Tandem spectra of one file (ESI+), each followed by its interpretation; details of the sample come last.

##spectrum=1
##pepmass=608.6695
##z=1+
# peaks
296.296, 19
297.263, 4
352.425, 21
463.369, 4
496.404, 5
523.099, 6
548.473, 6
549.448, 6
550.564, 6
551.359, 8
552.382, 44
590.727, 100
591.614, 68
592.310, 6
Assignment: Tentative composition C41H86NO+. A better scan would help confirm this. RT 5286 s.

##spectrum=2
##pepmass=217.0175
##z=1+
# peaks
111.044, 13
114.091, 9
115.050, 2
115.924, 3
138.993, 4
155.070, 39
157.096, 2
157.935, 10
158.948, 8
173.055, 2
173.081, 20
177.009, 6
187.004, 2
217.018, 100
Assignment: Formula: undetermined. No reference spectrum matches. RT 5380 s.

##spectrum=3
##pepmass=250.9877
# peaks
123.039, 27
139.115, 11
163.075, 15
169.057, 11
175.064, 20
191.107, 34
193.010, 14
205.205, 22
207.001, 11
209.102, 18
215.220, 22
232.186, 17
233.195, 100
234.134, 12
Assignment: Reads as inorganic or metal-containing ion. A better scan would help confirm this. RT 5320 s.

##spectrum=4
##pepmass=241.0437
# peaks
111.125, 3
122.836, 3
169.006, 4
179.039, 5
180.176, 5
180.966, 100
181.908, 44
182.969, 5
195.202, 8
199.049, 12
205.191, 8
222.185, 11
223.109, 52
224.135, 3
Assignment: Reads as inorganic or metal-containing ion. A better scan would help confirm this. RT 5349 s.

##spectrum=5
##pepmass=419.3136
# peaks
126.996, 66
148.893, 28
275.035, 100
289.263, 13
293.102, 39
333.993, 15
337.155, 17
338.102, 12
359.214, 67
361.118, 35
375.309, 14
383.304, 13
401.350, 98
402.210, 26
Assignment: Tentative composition C26H43O4+. A better scan would help confirm this. Much of the strong signal is not assigned to this ion. RT 5338 s.

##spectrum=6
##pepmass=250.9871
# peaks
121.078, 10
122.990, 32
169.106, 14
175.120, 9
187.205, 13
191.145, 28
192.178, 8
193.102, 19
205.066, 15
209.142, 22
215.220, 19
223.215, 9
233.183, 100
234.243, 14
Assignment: Reads as inorganic or metal-containing ion. A better scan would help confirm this. RT 5388 s.

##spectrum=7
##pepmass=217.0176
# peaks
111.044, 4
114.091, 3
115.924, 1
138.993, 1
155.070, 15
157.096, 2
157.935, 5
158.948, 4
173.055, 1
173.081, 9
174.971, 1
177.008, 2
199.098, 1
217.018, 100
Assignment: Small ions: 111.044 C6H7O2+. Formula: undetermined. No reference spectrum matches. RT 5313 s.

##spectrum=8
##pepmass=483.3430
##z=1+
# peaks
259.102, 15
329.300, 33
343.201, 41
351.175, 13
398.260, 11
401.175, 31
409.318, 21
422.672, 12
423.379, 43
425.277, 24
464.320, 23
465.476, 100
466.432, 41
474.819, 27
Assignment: Ion formula C29H48NaO4+; adduct and structure open. A better scan would help confirm this. RT 5300 s.

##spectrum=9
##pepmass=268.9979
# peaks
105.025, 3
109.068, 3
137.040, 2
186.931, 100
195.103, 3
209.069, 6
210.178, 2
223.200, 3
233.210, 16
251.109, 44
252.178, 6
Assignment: Reads as salt cluster ion (C6H9O6Na4+). A better scan would help confirm this. RT 5304 s.

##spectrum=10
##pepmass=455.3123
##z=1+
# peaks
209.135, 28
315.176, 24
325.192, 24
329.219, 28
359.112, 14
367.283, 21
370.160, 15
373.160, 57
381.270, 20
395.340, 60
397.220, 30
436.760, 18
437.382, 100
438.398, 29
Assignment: Tentative composition C27H44NaO4+. This ion alone may not settle the call. RT 5284 s.

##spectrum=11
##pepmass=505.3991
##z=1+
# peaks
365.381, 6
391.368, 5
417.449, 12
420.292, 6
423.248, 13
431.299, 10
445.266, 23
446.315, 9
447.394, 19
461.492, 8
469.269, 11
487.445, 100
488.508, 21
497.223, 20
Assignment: Tentative composition C30H53N2O4+. A better scan would help confirm this. Much of the strong signal is not assigned to this ion. RT 5311 s.

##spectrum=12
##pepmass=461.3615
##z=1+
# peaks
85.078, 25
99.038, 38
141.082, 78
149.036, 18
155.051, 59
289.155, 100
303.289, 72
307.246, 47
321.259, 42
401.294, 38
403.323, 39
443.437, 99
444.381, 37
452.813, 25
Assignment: Tentative composition C29H49O4+. A better scan would help confirm this. Much of the strong signal is not assigned to this ion. RT 5319 s.

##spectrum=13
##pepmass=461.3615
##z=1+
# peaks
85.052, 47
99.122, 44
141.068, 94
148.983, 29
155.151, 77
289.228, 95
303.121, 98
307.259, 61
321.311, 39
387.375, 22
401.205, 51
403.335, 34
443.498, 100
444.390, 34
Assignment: Tentative composition C29H49O4+. A better scan would help confirm this. Much of the strong signal is not assigned to this ion. RT 5387 s.

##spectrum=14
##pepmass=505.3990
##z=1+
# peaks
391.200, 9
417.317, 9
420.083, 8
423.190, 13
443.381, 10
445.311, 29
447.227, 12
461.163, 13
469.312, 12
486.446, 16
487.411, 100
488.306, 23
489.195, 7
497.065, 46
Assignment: Tentative composition C30H53N2O4+. A better scan would help confirm this. Much of the strong signal is not assigned to this ion. RT 5379 s.

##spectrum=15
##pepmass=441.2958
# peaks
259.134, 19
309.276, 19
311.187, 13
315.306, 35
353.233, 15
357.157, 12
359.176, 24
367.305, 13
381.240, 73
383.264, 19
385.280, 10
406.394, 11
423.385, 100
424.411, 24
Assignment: Tentative composition C26H42NaO4+. RT 5336 s.

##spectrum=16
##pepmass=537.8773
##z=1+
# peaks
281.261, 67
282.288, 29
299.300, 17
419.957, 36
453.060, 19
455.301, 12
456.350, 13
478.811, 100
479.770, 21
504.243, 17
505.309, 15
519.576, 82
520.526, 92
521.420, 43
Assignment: Reads as inorganic or metal-containing ion. A better scan would help confirm this. RT 5342 s.

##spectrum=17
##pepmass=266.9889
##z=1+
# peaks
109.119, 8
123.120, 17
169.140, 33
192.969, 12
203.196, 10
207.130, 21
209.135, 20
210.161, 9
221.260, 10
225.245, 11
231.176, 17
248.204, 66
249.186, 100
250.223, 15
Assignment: Reads as inorganic or metal-containing ion. A better scan would help confirm this. RT 5327 s.

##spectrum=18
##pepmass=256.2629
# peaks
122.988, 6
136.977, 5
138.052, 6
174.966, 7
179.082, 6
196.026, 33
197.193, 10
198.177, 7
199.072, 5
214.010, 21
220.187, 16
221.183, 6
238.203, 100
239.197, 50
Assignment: Tentative composition C16H34NO+. Much of the strong signal is not assigned to this ion. RT 5371 s.

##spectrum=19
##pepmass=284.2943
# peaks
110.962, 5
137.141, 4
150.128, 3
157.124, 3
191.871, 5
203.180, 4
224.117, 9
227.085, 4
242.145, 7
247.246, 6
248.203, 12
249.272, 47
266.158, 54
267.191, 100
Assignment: Tentative composition C18H38NO+. Much of the strong signal is not assigned to this ion. RT 5347 s.

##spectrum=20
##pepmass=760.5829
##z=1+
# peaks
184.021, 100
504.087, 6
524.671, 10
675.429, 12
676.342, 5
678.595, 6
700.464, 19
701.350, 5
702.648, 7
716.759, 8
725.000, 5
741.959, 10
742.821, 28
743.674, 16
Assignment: Ion formula C42H83NO8P+; adduct and structure open. RT 5322 s.

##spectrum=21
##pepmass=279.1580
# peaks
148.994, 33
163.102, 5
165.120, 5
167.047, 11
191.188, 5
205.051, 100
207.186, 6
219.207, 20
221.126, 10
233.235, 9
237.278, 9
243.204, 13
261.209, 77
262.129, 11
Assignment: Tentative composition C16H23O4+. A better scan would help confirm this. Much of the strong signal is not assigned to this ion. RT 5358 s.

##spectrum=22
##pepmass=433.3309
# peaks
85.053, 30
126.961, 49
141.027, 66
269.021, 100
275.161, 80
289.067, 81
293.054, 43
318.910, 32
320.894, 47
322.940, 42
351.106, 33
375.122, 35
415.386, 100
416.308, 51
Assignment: Tentative composition C27H45O4+. A better scan would help confirm this. Much of the strong signal is not assigned to this ion. RT 5295 s.

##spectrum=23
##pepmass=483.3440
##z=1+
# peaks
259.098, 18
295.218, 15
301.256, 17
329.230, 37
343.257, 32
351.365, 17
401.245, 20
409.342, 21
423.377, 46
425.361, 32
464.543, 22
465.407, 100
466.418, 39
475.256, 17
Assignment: Tentative composition C29H48NaO4+. A better scan would help confirm this. RT 5368 s.

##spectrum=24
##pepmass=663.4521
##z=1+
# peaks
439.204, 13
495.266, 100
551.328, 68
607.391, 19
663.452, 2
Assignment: Tentatively Tris(2,4-di-tert-butylphenyl)phosphate, CC(C)(C)c1ccc(OP(=O)(Oc2ccc(C(C)(C)C)cc2C(C)(C)C)Oc2ccc(C(C)(C)C)cc2C(C)(C)C)c(C(C)(C)C)c1 (C42H63O4P, [M+H]+). Class: Organic phosphoric acids and derivatives. RT 5311 s.
Peaks:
439.204 C26H32O4P+
495.266 C30H40O4P+
551.328 C34H48O4P+
607.391 C38H56O4P+
663.452 C42H64O4P+ precursor
Candidates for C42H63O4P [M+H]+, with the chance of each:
Tris(2,4-di-tert-butylphenyl)phosphate, CC(C)(C)c1ccc(OP(=O)(Oc2ccc(C(C)(C)C)cc2C(C)(C)C)Oc2ccc(C(C)(C)C)cc2C(C)(C)C)c(C(C)(C)C)c1: 0.54
tris(3,5-ditert-butylphenyl) phosphate, CC(C)(C)c1cc(OP(=O)(Oc2cc(C(C)(C)C)cc(C(C)(C)C)c2)Oc2cc(C(C)(C)C)cc(C(C)(C)C)c2)cc(C(C)(C)C)c1: 0.04
not listed: 0.42

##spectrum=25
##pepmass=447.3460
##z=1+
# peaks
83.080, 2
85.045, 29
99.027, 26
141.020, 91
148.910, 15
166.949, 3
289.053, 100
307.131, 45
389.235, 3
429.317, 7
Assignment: Tentative composition C28H47O4+. A better scan would help confirm this. Much of the strong signal is not assigned to this ion. RT 5292 s.

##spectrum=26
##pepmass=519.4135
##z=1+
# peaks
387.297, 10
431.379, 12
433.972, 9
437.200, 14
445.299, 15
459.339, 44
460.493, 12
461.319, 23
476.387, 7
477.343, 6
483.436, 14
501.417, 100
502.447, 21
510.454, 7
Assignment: Tentative composition C31H55N2O4+. A better scan would help confirm this. Much of the strong signal is not assigned to this ion. RT 5288 s.

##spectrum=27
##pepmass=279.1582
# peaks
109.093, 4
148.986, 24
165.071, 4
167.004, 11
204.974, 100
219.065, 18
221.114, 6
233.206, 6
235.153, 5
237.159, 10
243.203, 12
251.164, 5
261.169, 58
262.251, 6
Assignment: Tentative composition C16H23O4+. Much of the strong signal is not assigned to this ion. RT 5289 s.

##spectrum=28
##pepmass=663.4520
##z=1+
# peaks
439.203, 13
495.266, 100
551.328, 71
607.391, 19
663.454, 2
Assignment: Tentatively Tris(2,4-di-tert-butylphenyl)phosphate, CC(C)(C)c1ccc(OP(=O)(Oc2ccc(C(C)(C)C)cc2C(C)(C)C)Oc2ccc(C(C)(C)C)cc2C(C)(C)C)c(C(C)(C)C)c1 (C42H63O4P, [M+H]+). Class: Organic phosphoric acids and derivatives. RT 5379 s.
Peaks:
439.203 C26H32O4P+
495.266 C30H40O4P+
551.328 C34H48O4P+
607.391 C38H56O4P+
663.454 C42H64O4P+ precursor
Candidates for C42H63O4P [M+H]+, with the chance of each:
Tris(2,4-di-tert-butylphenyl)phosphate, CC(C)(C)c1ccc(OP(=O)(Oc2ccc(C(C)(C)C)cc2C(C)(C)C)Oc2ccc(C(C)(C)C)cc2C(C)(C)C)c(C(C)(C)C)c1: 0.54
tris(3,5-ditert-butylphenyl) phosphate, CC(C)(C)c1cc(OP(=O)(Oc2cc(C(C)(C)C)cc(C(C)(C)C)c2)Oc2cc(C(C)(C)C)cc(C(C)(C)C)c2)cc(C(C)(C)C)c1: 0.04
not listed: 0.42

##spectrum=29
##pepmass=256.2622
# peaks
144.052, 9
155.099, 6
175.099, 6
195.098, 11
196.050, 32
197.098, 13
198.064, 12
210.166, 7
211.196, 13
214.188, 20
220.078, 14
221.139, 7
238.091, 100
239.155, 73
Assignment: Tentative composition C16H34NO+. A better scan would help confirm this. Much of the strong signal is not assigned to this ion. RT 5303 s.

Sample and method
Source: Homo sapiens
Instrument: LTQ Orbitrap Velos
Study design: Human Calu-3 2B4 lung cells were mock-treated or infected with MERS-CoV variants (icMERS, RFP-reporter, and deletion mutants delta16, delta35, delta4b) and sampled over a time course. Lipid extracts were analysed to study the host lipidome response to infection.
Sample: treatment: MERS-CoV delta4b mutant infection; material: Calu-3 2B4 cells; method: lipidomics, positive mode; time: 18 hours
Title: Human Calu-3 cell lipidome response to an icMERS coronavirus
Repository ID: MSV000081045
